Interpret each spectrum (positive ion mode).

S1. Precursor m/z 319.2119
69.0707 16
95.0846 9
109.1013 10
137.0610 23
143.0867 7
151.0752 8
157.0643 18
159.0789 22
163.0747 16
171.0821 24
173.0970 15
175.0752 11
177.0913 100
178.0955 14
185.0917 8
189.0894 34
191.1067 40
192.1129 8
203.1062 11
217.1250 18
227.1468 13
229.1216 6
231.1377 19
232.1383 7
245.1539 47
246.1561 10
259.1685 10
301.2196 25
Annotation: Reads as calcium adduct ion (CaC13H33N3O3+). Confidence 0.58. Elutes at 16.7 min.

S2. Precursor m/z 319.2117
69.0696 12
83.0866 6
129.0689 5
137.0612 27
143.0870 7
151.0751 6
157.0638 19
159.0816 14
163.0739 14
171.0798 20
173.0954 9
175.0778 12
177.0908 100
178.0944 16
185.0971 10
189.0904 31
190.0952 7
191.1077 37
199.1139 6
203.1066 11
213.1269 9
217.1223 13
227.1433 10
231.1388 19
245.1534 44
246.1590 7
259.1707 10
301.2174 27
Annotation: Reads as calcium adduct ion (CaC13H33N3O3+). Confidence 0.58. Elutes at 16.7 min.

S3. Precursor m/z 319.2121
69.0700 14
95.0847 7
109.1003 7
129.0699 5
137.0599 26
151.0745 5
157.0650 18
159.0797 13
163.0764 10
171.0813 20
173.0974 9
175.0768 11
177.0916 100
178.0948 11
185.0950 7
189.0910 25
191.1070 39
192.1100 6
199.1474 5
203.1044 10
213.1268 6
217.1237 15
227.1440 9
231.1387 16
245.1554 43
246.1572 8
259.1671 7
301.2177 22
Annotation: Reads as calcium adduct ion (CaC13H33N3O3+). Confidence 0.58. Elutes at 16.8 min.

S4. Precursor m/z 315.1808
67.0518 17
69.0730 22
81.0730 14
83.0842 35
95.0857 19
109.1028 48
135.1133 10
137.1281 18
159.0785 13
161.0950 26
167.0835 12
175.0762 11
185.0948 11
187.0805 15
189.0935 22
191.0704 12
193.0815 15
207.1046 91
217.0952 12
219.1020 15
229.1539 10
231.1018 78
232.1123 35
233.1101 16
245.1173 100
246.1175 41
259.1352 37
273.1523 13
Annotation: Reads as metal adduct ion. Confidence 0.52. Elutes at 17.6 min.

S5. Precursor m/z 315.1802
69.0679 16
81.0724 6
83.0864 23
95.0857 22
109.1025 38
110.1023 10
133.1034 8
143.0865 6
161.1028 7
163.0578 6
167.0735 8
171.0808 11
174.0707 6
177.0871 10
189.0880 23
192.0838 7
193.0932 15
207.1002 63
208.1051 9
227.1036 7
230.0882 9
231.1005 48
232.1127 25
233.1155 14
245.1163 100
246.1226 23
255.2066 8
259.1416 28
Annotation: Reads as metal adduct ion. Confidence 0.52. Elutes at 17.6 min.

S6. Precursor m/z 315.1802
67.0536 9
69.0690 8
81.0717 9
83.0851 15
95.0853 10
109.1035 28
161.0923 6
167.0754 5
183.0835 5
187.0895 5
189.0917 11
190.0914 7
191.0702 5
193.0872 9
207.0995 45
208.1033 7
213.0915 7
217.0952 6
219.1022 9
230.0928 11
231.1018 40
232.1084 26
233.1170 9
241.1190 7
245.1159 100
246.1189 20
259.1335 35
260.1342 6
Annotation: Reads as metal adduct ion. Confidence 0.52. Elutes at 17.6 min.

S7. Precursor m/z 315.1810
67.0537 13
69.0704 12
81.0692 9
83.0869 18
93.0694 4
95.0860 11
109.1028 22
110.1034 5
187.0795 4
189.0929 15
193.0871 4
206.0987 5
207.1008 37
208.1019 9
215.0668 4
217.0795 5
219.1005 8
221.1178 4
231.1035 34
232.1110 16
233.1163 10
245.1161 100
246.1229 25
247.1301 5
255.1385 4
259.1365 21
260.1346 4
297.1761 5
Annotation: Reads as metal adduct ion. Confidence 0.52. Elutes at 17.6 min.

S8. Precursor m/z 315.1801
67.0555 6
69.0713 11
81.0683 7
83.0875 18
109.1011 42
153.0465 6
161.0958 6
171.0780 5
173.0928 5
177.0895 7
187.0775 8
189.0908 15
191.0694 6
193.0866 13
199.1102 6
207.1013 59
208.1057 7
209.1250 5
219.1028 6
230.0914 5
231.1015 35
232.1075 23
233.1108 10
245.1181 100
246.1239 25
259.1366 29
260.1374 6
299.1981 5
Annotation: Reads as metal adduct ion. Confidence 0.52. Elutes at 17.6 min.

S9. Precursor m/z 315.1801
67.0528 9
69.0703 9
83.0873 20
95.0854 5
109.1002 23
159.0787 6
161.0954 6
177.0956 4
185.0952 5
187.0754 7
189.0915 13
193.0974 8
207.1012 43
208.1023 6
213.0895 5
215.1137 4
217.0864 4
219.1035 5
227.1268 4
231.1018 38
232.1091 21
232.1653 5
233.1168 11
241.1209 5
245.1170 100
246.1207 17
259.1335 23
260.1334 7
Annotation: Reads as metal adduct ion. Confidence 0.52. Elutes at 17.6 min.

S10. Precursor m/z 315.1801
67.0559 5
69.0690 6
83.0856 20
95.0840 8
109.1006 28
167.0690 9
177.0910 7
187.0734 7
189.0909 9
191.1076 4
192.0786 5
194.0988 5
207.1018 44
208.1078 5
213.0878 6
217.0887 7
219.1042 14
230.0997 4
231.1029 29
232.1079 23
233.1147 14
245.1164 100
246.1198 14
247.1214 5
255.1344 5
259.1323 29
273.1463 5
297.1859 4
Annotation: Reads as metal adduct ion. Confidence 0.52. Elutes at 17.6 min.

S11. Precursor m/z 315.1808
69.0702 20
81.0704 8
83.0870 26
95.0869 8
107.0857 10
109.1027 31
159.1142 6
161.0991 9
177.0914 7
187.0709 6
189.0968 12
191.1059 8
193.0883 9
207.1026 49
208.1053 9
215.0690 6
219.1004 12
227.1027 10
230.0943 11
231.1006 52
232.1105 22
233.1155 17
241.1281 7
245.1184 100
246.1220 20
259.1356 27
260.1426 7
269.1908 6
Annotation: Reads as metal adduct ion. Confidence 0.52. Elutes at 17.6 min.

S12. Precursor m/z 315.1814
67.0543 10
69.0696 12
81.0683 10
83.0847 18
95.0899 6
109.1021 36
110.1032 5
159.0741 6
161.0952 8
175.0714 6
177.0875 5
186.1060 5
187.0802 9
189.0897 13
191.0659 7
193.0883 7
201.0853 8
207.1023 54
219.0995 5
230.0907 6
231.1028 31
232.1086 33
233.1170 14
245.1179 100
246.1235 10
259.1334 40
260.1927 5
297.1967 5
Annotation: Reads as metal adduct ion. Confidence 0.52. Elutes at 17.6 min.

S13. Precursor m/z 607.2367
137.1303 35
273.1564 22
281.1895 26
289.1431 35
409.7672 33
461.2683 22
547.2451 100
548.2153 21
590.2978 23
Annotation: Ion formula probably C28H40NaO13+. A better scan would help confirm this. Confidence 0.80. Elutes at 19.7 min.

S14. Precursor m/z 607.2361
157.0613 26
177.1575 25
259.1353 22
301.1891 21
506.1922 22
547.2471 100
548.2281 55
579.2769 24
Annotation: Ion formula probably C28H40NaO13+. A better scan would help confirm this. Confidence 0.80. Elutes at 19.7 min.
Peak assignments: 259.1353: C16H19O3+; 157.0613: C9H10NaO+

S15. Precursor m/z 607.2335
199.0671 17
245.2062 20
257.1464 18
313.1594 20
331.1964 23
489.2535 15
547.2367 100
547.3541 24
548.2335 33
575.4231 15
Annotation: Ion formula probably C28H40NaO13+. A better scan would help confirm this. Elutes at 19.7 min.

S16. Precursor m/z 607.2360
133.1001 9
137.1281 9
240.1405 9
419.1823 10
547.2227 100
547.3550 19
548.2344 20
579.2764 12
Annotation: Ion formula probably C28H40NaO13+. A better scan would help confirm this. Confidence 0.82. Elutes at 19.7 min.
Peak assignments: 547.2227: C28H35O11+ (H5NaO2 lost); 419.1823: C26H27O5+

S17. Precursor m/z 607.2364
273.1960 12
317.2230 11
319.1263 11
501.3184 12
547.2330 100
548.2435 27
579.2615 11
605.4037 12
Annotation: Ion formula probably C28H40NaO13+. A better scan would help confirm this. Elutes at 19.7 min.

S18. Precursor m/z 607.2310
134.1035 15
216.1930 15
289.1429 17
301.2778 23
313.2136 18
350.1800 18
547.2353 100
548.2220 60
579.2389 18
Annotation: Ion formula probably C28H40NaO13+. A better scan would help confirm this. Elutes at 19.7 min.

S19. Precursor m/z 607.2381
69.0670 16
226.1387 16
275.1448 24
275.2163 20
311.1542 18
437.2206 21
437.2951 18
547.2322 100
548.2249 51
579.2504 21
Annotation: Ion formula probably C28H40NaO13+. A better scan would help confirm this. Elutes at 19.7 min.

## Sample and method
Species: Eremophila prolata
MS platform: micrOTOF-Q II
Sample: setting: eremean; phylogenetic clade: h11; material: leaf extract
Study: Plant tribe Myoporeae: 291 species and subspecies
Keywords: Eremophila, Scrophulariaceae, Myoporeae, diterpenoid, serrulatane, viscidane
